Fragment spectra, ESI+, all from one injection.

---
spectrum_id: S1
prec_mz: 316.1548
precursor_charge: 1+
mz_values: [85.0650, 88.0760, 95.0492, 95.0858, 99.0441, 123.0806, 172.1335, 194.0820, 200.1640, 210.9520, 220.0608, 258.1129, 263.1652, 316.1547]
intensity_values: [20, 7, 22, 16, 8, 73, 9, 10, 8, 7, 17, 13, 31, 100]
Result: Tentative composition C18H22NO4+. (p = 0.81). tR 6.9 min.
Assigned peaks: 85.0650: C5H9O+; 88.0760: C4H10NO+; 95.0492: C6H7O+; 95.0858: C7H11+; 99.0441: C5H7O2+; 123.0806: C8H11O+; 194.0820: C10H12NO3+; 220.0608: C11H10NO4+; 258.1129: C15H16NO3+; 316.1547: C18H22NO4+ (precursor)

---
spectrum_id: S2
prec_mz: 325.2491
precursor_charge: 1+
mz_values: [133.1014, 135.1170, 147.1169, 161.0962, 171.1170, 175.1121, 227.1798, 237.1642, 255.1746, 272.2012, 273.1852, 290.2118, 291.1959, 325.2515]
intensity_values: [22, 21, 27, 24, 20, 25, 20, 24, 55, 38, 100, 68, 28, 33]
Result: Candidate ion formulas, none certain: C18H33N2O3+ 0.51. Top candidate: [M+H]+ of C18H32N2O3. Under C18H33N2O3+: fragments: 290.2118 C18H28NO2+, 272.2012 C18H26NO+, 227.1798 C17H23+, 175.1121 C12H15O+, 171.1170 C13H15+, 161.0962 C11H13O+, 147.1169 C11H15+, 135.1170 C10H15+, 133.1014 C10H13+. Mass differences fit H2O + NH3 to 290.2118. tR 6.9 min.

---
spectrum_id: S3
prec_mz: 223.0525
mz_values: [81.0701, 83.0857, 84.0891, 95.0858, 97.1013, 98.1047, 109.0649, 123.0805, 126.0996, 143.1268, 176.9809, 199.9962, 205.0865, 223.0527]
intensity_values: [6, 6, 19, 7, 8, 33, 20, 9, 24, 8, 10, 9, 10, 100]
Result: Tentative composition C8H17BrNO+. The selected precursor is its M+1 isotope peak. tR 7.0 min.

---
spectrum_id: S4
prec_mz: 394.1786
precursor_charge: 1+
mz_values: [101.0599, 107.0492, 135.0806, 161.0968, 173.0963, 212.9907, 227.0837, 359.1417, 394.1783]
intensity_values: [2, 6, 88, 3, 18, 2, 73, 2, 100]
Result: [M+NH4]+ of C21H25ClO4, probably Bisphenol A (3-chloro-2-hydroxypropyl) glycidyl ether, CC(C)(c1ccc(OCC(O)CCl)cc1)c1ccc(OCC2CO2)cc1. Class: Benzene and substituted derivatives. (p = 0.80). tR 7.1 min.
Structure candidates for C21H25ClO4 [M+NH4]+, most likely first: Bisphenol A (3-chloro-2-hydroxypropyl) glycidyl ether, CC(C)(c1ccc(OCC(O)CCl)cc1)c1ccc(OCC2CO2)cc1 (80%); CC(C)(c1ccc(OCC(Cl)CO)cc1)c1ccc(OCC2CO2)cc1 (3%); something else (17%)
Assigned peaks: 107.0492: C7H7O+; 135.0806: C9H11O+; 173.0963: C12H13O+; 227.0837: C12H16ClO2+; 394.1783: C21H29ClNO4+ (precursor)

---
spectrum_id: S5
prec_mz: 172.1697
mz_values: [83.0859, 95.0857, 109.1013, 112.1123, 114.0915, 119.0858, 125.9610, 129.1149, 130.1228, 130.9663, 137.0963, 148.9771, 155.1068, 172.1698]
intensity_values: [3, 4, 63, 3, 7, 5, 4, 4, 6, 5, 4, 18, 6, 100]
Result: C10H22NO+; most likely C10H21NO as [M+H]+. No structure assigned. (p = 0.86). tR 7.1 min.
Assigned peaks: 83.0859: C6H11+; 95.0857: C7H11+; 109.1013: C8H13+; 112.1123: C7H14N+; 114.0915: C6H12NO+; 130.1228: C7H16NO+; 172.1698: C10H22NO+ (precursor)

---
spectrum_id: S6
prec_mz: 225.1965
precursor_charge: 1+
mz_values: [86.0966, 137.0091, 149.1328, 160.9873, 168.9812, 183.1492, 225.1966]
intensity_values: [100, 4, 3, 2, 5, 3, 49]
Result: Tentative composition C13H25N2O+. (p = 0.63). tR 7.2 min.
Assigned peaks: 86.0966: C5H12N+; 225.1966: C13H25N2O+ (precursor)

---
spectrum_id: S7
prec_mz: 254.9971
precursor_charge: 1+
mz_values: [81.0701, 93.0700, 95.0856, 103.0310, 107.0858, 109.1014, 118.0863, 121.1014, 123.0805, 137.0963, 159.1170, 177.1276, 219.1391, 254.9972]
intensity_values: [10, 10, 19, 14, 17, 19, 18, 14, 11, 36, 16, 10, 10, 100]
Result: Unassigned. tR 7.2 min.

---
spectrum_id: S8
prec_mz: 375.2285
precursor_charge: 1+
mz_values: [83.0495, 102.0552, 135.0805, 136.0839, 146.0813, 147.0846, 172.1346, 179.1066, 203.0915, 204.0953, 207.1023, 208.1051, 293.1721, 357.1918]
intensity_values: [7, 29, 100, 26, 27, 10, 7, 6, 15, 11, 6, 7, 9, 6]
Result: Candidate ion formulas, none certain: C21H31N2O4+ 0.35. By mass alone: 146.0813 C6H12NO3+, 135.0805 C9H11O+, 102.0552 C4H8NO2+, 83.0495 C5H7O+. tR 7.2 min.

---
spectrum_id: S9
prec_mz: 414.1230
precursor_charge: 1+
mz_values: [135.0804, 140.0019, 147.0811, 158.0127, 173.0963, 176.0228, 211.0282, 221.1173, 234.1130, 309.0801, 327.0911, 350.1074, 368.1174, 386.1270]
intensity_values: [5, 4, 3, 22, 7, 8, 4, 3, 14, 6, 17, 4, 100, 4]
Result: Mass differences fit CH2O2 to 368.1174. By mass alone: 135.0804 C9H11O+. tR 7.3 min.

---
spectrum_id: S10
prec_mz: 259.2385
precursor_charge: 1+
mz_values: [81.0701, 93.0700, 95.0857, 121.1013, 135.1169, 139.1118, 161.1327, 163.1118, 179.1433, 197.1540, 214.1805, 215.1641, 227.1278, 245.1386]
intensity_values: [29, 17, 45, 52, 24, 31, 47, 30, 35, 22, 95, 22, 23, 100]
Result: Mass differences fit C2H7N to 214.1805. By mass alone: 95.0857 C7H11+, 81.0701 C6H9+. tR 7.3 min.

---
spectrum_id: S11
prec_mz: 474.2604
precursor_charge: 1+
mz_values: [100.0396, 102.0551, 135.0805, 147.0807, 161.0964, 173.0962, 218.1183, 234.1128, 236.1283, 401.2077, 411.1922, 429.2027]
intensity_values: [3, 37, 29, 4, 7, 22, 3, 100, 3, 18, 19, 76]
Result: Tentative composition C25H36N3O6+. Class: Benzene and substituted derivatives. (p = 0.84). tR 7.3 min.
Assigned peaks: 102.0551: C4H8NO2+; 135.0805: C9H11O+; 161.0964: C11H13O+; 173.0962: C12H13O+; 234.1128: C13H16NO3+; 401.2077: C22H29N2O5+; 411.1922: C23H27N2O5+; 429.2027: C23H29N2O6+

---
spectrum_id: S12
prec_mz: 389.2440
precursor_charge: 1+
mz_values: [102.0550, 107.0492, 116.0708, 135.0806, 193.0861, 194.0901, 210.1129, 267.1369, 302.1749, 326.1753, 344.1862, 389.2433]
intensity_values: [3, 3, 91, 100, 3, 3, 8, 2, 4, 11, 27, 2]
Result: C22H33N2O4+; most likely C22H29NO4 as [M+NH4]+. No structure assigned. Class: Benzene and substituted derivatives. (p = 0.73). tR 7.3 min.
Assigned peaks: 116.0708: C5H10NO2+; 135.0806: C9H11O+; 210.1129: C11H16NO3+; 302.1749: C18H24NO3+; 326.1753: C20H24NO3+; 344.1862: C20H26NO4+; 389.2433: C22H33N2O4+ (precursor)

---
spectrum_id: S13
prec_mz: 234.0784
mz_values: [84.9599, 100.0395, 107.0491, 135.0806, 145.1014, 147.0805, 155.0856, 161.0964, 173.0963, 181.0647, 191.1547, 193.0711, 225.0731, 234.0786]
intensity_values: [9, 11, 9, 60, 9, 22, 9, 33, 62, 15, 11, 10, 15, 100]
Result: By mass alone: 155.0856 C12H11+, 145.1014 C11H13+, 100.0395 C4H6NO2+. tR 7.3 min.

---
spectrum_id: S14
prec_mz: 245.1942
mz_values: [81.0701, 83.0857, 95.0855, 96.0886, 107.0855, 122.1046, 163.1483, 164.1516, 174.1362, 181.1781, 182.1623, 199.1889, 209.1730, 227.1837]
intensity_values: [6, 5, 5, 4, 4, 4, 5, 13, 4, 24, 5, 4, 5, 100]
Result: The ion is C13H26NO3+. The selected precursor is its M+1 isotope peak. tR 7.4 min.

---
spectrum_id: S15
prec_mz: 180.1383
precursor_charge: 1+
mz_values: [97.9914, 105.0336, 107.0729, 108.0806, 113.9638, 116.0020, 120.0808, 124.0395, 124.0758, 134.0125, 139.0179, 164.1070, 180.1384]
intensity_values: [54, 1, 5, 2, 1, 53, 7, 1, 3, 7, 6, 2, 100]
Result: Tentative composition C11H18NO+. Another ion of the same compound would help confirm this. Much of the strong signal is not assigned to this ion. tR 7.5 min.

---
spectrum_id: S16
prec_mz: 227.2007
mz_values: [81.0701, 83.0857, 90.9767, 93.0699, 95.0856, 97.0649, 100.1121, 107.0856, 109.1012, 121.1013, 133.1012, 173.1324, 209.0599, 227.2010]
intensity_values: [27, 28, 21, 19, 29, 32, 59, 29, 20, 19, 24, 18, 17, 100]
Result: C14H27O2+; most likely C14H26O2 as [M+H]+. No structure assigned. (p = 0.80). tR 7.5 min.
Assigned peaks: 81.0701: C6H9+; 83.0857: C6H11+; 93.0699: C7H9+; 95.0856: C7H11+; 97.0649: C6H9O+; 107.0856: C8H11+; 109.1012: C8H13+; 121.1013: C9H13+; 227.2010: C14H27O2+ (precursor)

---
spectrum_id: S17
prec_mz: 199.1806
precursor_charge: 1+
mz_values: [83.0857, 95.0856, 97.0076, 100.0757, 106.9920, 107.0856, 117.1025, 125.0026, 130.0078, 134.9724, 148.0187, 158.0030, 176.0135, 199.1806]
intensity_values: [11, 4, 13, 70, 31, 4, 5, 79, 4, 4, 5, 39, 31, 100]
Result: C11H23N2O+; most likely C11H22N2O as [M+H]+. No structure assigned. Much of the strong signal is not assigned to this ion. tR 7.5 min.

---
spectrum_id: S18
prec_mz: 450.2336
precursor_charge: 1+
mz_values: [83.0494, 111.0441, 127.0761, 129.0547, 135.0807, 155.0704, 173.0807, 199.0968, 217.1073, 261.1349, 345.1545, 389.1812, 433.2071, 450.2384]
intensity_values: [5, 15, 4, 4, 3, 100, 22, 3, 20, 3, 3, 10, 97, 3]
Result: [M+NH4]+ of C20H32O10, probably 1,4,7,14,17,20-hexaoxacyclohexacosane-8,13,21,26-tetrone, O=C1CCCCC(=O)OCCOCCOC(=O)CCCCC(=O)OCCOCCO1. Class: Carboxylic acids and derivatives. (p = 0.73). tR 7.5 min.
Structure candidates for C20H32O10 [M+NH4]+, most likely first: 1,4,7,14,17,20-hexaoxacyclohexacosane-8,13,21,26-tetrone, O=C1CCCCC(=O)OCCOCCOC(=O)CCCCC(=O)OCCOCCO1 (73%); something else (27%)
Assigned peaks: 83.0494: C5H7O+; 111.0441: C6H7O2+; 129.0547: C6H9O3+; 155.0704: C8H11O3+; 173.0807: C8H13O4+; 217.1073: C10H17O5+; 389.1812: C18H29O9+; 433.2071: C20H33O10+; 450.2384: C20H36NO10+ (precursor)

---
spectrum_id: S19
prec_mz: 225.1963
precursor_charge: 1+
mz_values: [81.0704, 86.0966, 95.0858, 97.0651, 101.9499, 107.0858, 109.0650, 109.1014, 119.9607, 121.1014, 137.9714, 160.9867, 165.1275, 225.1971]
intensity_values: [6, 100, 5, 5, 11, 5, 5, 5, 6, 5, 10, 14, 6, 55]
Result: Tentative composition C13H25N2O+. (p = 0.63). tR 7.5 min.
Assigned peaks: 81.0704: C6H9+; 86.0966: C5H12N+; 95.0858: C7H11+; 97.0651: C6H9O+; 107.0858: C8H11+; 109.0650: C7H9O+; 109.1014: C8H13+; 121.1014: C9H13+; 165.1275: C11H17O+; 225.1971: C13H25N2O+ (precursor)

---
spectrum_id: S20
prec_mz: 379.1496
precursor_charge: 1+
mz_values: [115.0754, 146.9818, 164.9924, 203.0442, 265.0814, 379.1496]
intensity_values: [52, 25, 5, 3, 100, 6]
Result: C14H29NaO8P+; most likely C14H29O8P as [M+Na]+. No structure assigned. (p = 0.77). tR 7.6 min.
Assigned peaks: 115.0754: C6H11O2+; 146.9818: C2H5NaO4P+; 164.9924: C2H7NaO5P+; 265.0814: C8H19NaO6P+; 379.1496: C14H29NaO8P+ (precursor)

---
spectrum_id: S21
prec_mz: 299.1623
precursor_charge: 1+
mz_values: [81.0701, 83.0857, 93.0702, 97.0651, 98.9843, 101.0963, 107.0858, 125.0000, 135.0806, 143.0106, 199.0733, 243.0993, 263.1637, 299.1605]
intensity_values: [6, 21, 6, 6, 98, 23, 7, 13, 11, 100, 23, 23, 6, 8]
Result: [M+H]+ of C12H27O6P; a weak lead is Bis(2-butoxyethyl) hydrogen phosphate, CCCCOCCOP(=O)(O)OCCOCCCC or something close to it. Class: Organic phosphoric acids and derivatives. (p = 0.55). tR 7.8 min.
Structure candidates for C12H27O6P [M+H]+, most likely first: Bis(2-butoxyethyl) hydrogen phosphate, CCCCOCCOP(=O)(O)OCCOCCCC (14%); something else (86%)
Assigned peaks: 81.0701: C6H9+; 83.0857: C6H11+; 93.0702: C7H9+; 97.0651: C6H9O+; 98.9843: H4O4P+; 101.0963: C6H13O+; 107.0858: C8H11+; 125.0000: C2H6O4P+; 135.0806: C9H11O+; 143.0106: C2H8O5P+; 199.0733: C6H16O5P+; 243.0993: C8H20O6P+; 299.1605: C12H28O6P+ (precursor)

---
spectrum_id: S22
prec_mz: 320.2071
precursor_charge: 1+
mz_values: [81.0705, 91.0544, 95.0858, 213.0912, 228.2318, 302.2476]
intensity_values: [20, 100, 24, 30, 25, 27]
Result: Tentative composition C15H30NO6+. The call may need more than this one scan. (p = 0.62). tR 7.9 min.
Assigned peaks: 81.0705: C6H9+; 91.0544: C7H7+; 95.0858: C7H11+

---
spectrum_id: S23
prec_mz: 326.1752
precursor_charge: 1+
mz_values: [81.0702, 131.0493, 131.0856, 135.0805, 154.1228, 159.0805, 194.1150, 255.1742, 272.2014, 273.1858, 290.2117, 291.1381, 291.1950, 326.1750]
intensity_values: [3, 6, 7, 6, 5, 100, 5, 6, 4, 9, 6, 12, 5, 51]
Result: Tentative composition C20H24NO3+. (p = 0.85). tR 8.0 min.
Assigned peaks: 131.0493: C9H7O+; 131.0856: C10H11+; 135.0805: C9H11O+; 154.1228: C9H16NO+; 159.0805: C11H11O+; 255.1742: C18H23O+; 291.1381: C20H19O2+; 326.1750: C20H24NO3+ (precursor)

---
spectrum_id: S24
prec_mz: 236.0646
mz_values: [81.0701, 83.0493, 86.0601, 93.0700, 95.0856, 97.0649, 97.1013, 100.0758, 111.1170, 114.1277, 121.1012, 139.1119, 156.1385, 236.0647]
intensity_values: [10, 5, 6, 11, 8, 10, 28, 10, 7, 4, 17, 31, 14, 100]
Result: By mass alone: 100.0758 C5H10NO+, 86.0601 C4H8NO+, 83.0493 C5H7O+. tR 8.0 min.

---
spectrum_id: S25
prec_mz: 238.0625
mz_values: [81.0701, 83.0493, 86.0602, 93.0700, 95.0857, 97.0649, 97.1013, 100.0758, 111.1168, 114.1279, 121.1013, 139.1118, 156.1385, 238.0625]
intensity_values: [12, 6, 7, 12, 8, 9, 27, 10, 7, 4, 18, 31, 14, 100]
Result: By mass alone: 121.1013 C9H13+, 100.0758 C5H10NO+, 97.0649 C6H9O+, 95.0857 C7H11+, 93.0700 C7H9+, 86.0602 C4H8NO+, 83.0493 C5H7O+, 81.0701 C6H9+. tR 8.0 min.

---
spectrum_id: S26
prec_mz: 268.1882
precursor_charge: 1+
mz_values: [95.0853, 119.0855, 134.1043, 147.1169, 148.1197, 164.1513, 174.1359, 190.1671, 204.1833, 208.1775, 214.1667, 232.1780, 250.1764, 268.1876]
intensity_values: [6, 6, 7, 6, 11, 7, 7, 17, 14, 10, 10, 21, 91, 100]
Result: No confident match or formula. tR 8.1 min.

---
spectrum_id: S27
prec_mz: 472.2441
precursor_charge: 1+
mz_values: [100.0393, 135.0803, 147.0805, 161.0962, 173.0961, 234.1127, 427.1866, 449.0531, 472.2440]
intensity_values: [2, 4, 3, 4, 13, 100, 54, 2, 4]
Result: C25H34N3O6+; most likely C25H33N3O6 as [M+H]+. No structure assigned. (p = 0.82). tR 8.1 min.
Assigned peaks: 173.0961: C12H13O+; 234.1127: C13H16NO3+; 427.1866: C23H27N2O6+; 472.2440: C25H34N3O6+ (precursor)

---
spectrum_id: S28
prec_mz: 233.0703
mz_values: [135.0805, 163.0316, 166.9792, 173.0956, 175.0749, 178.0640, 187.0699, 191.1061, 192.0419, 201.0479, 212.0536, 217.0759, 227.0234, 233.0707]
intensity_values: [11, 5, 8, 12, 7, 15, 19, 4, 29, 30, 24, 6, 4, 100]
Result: Unassigned. tR 8.1 min.

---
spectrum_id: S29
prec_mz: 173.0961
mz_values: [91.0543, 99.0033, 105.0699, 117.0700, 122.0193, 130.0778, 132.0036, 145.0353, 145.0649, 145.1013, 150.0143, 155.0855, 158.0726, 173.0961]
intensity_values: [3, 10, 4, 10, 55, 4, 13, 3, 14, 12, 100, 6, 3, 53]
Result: The ion is C12H13O+. Much of the strong signal is not assigned to this ion. tR 8.1 min.

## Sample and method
MS platform: Q Exactive
Run type: blank
Data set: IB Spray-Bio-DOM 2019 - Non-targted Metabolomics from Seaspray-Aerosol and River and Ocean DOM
